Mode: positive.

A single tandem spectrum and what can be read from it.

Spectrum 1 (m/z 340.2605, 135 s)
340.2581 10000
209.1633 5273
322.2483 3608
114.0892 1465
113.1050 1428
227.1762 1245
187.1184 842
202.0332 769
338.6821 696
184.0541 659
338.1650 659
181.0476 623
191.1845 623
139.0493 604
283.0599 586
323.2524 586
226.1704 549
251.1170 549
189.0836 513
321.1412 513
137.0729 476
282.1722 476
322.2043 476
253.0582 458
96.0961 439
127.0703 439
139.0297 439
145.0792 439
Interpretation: Tentative composition C18H34N3O3+. A better scan would help confirm this.
